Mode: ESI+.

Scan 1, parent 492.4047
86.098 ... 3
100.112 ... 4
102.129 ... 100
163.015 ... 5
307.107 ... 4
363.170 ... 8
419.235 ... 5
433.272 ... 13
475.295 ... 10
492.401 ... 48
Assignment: Ranked ion formulas (unconfirmed): C30H54NO4+ (33% of fragment height). Low-mass fragments fit 102.129 C6H16N+. Retention 2.8 min.

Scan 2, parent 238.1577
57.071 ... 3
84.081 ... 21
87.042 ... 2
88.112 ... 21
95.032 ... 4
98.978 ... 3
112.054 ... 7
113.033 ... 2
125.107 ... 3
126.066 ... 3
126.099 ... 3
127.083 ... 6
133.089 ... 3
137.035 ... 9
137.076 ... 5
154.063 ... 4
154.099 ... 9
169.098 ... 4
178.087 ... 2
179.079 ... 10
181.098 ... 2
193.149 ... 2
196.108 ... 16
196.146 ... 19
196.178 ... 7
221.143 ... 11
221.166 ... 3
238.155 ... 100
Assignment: Low-mass fragments fit 88.112 C5H14N+, 84.081 C5H10N+. Retention 3.0 min.

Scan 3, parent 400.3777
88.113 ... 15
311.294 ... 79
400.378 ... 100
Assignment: Ion formula probably C24H50NO3+. (p = 0.72). Retention 3.0 min.
Fragment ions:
  400.378: precursor
  311.294: C20H39O2+ loss of C4H11NO
  88.113: C5H14N+
Candidates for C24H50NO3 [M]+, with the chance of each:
  2-hydroxyethyl-dimethyl-(2-octadecanoyloxyethyl)azanium, CCCCCCCCCCCCCCCCCC(=O)OCC[N+](C)(C)CCO 0.14
  not listed 0.86

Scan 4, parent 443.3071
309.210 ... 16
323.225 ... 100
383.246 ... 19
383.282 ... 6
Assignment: Ranked ion formulas (unconfirmed): C30H39N2O+ (80% of fragment height). Retention 3.1 min.

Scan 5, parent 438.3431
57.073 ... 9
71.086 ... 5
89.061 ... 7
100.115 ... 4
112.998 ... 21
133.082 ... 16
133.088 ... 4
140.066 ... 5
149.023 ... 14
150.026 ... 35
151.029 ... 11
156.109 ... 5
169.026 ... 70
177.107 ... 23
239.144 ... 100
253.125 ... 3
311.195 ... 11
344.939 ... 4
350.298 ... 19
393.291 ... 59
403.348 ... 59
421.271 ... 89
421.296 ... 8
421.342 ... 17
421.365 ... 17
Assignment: Low-mass fragments fit 89.061 C4H9O2+, 71.086 C5H11+. Retention 3.1 min.

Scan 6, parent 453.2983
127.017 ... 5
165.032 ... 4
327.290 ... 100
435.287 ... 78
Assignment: Ion C22H46O7P+, likely [M+H]+ of C22H45O7P; structure open. (p = 0.84). Retention 3.1 min.
Fragment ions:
  435.287: C22H44O6P+ loss of H2O
  327.290: C20H39O3+
  165.032: C5H10O4P+
Candidates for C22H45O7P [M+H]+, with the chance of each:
  CCCCCCCCCCCCCCCCC(=O)OCC(O)COP(=O)(OC)OC (in silico) 0.15
  not listed 0.85

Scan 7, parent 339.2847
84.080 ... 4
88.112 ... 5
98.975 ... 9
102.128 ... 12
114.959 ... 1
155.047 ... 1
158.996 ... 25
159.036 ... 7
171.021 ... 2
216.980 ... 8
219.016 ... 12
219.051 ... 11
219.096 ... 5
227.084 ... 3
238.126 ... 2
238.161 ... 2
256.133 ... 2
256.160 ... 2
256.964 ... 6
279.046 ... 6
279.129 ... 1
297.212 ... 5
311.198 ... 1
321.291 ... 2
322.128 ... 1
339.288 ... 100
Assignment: Low-mass fragments fit 102.128 C6H16N+, 88.112 C5H14N+, 84.080 C5H10N+. Retention 3.3 min.

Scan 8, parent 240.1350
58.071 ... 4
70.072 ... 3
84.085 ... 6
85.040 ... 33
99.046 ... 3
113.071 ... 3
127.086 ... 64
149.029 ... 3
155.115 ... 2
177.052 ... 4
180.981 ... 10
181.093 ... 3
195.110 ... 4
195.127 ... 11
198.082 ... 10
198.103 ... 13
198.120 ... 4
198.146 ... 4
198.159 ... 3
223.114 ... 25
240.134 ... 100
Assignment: Low-mass fragments fit 113.071 C5H9N2O+, 85.040 C3H5N2O+. Retention 3.3 min.

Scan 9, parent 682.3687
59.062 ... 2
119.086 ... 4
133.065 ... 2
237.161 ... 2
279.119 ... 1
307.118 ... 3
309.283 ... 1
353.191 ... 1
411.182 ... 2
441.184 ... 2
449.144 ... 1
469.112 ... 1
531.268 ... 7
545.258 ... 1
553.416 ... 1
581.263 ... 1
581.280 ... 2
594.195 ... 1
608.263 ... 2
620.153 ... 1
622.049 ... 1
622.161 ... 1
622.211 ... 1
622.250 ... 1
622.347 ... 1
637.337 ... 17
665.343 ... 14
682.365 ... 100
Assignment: Mass differences fit NH3 to 665.343. Low-mass fragments fit 119.086 C9H11+. Retention 3.4 min.

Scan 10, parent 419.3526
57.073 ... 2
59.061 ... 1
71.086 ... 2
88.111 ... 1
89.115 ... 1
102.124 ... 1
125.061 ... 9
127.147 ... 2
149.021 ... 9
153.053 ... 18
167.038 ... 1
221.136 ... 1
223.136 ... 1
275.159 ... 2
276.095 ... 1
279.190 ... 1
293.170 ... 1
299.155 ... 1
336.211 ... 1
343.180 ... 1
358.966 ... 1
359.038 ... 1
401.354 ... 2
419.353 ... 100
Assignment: Ion formula probably C27H47O3+. This scan alone may not settle the call. Retention 3.4 min.

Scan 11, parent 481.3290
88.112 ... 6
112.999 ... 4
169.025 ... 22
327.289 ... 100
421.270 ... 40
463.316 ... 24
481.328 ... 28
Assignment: Ranked ion formulas (unconfirmed): C26H45N2O6+ (88% of fragment height). Low-mass fragments fit 88.112 C5H14N+. Retention 3.7 min.

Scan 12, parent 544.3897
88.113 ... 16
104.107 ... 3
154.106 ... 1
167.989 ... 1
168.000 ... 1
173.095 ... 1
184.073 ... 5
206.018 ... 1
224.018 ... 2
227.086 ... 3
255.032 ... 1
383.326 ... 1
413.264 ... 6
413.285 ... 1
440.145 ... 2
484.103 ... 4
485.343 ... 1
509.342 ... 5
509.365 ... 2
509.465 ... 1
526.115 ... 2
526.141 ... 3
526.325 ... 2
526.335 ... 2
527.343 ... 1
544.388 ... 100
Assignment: Low-mass fragments fit 104.107 C5H14NO+, 88.113 C5H14N+. Retention 3.7 min.

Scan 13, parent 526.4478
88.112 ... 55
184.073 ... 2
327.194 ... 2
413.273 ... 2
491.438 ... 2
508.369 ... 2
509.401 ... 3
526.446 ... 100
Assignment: Ranked ion formulas (unconfirmed): C31H60NO5+ (50% of fragment height). Low-mass fragments fit 88.112 C5H14N+. Retention 4.0 min.

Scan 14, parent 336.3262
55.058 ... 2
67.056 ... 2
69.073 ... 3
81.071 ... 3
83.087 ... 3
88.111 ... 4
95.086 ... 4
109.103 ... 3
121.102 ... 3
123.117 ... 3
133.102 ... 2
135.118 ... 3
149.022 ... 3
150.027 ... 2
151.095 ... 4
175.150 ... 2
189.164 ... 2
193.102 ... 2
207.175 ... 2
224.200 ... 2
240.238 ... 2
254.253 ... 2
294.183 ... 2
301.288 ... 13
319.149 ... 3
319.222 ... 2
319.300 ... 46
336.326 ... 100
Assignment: Ion formula probably C22H42NO+. (p = 0.87). Retention 4.0 min.
Fragment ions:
  336.326: precursor
  319.300: C22H39O+ loss of NH3
  301.288: C22H37+ loss of H2O + NH3
  135.118: C10H15+
  133.102: C10H13+
  123.117: C9H15+
  121.102: C9H13+
  95.086: C7H11+
  88.111: C5H14N+

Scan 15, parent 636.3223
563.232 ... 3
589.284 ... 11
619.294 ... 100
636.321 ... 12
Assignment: Ranked ion formulas (unconfirmed): C29H50NO14+ (94% of fragment height). Top candidate: [M+NH4]+ of C29H46O14. If C29H50NO14+: fragments: 619.294 C29H47O14+, 589.284 C28H45O13+. Mass differences fit NH3 to 619.294. Retention 4.3 min.

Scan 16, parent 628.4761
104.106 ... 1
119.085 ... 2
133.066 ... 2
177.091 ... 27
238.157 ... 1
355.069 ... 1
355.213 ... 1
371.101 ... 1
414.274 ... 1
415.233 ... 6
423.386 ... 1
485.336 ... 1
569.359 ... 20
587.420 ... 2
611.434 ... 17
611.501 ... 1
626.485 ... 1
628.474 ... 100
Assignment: Low-mass fragments fit 119.085 C9H11+, 104.106 C5H14NO+. Retention 4.3 min.

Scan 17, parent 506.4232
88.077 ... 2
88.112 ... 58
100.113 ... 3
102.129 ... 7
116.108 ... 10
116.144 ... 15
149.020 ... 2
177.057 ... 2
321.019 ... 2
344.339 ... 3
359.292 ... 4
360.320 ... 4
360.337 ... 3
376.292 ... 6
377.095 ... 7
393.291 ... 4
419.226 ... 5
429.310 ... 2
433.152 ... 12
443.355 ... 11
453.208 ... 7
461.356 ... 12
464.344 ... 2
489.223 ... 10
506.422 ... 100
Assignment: Low-mass fragments fit 116.144 C7H18N+, 116.108 C6H14NO+, 102.129 C6H16N+, 88.112 C5H14N+. Retention 4.4 min.

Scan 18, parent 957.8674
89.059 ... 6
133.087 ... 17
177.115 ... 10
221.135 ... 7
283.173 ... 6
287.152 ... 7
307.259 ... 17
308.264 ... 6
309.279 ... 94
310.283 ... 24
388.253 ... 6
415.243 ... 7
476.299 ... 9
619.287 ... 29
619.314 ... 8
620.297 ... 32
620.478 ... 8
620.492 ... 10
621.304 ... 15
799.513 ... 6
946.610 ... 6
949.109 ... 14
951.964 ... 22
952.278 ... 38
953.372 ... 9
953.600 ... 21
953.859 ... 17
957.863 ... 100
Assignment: Low-mass fragments fit 133.087 C6H13O3+, 89.059 C4H9O2+. Retention 4.5 min.

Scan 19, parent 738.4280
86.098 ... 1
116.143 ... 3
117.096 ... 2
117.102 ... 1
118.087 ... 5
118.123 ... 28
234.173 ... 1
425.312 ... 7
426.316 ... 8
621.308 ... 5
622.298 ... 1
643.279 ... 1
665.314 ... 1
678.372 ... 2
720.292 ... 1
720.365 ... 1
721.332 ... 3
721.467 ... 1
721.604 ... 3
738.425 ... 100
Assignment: Low-mass fragments fit 118.123 C6H16NO+, 118.087 C5H12NO2+, 116.143 C7H18N+. Retention 4.6 min.

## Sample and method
Species: Rattus norvegicus
Time: 126 week of age
Treatment: untrained control
Method: RP LC-QTOF
Sex: Male
Strain: low capacity runner (LCR)
Material: plasma
Title: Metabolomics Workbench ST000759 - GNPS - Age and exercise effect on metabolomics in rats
